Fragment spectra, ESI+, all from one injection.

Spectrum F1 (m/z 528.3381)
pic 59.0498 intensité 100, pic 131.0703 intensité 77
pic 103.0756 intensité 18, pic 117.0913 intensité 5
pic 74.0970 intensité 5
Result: Likely formula C24H46O11 ([M+NH4]+, ion C24H50NO11+). Observed at 461 s.
Fragment ions: 59.0498 C3H7O+ | 103.0756 C5H11O2+ | 117.0913 C6H13O2+ | 131.0703 C6H11O3+

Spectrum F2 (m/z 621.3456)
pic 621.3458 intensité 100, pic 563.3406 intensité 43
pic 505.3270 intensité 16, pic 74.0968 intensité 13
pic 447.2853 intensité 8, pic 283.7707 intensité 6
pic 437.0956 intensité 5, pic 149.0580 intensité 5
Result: Composition C28H54NaO13+; not identified further. Another ion of the same compound would help confirm this. Observed at 462 s.

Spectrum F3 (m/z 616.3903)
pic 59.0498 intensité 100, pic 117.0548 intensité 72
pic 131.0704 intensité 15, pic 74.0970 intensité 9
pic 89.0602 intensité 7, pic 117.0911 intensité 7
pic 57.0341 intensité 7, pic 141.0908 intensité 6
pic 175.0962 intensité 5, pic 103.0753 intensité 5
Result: Likely formula C28H54O13 ([M+NH4]+, ion C28H58NO13+). Observed at 463 s.
Fragment ions: 57.0341 C3H5O+ | 59.0498 C3H7O+ | 89.0602 C4H9O2+ | 103.0753 C5H11O2+ | 117.0548 C5H9O3+ | 117.0911 C6H13O2+ | 131.0704 C6H11O3+ | 141.0908 C8H13O2+ | 175.0962 C8H15O4+
Candidates for C28H54O13 [M+NH4]+, with the chance of each: CCOC(=O)CCOCCOCCOCCOCCOCCOCCOCCOCCOCCC(=O)OC(C)(C)C, p=0.24 | none of these, p=0.76

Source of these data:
Source given for the study: environmental samples
Instrument: Q Exactive HF
Preparation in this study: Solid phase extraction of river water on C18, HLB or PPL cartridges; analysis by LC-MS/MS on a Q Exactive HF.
Sample metadata: material: river water dissolved organic matter; extract: PPL solid phase extraction
Study: Optimization of Solid Phase Extraction for non-targeted LC-MS/MS analysis of river dissolved organic matter
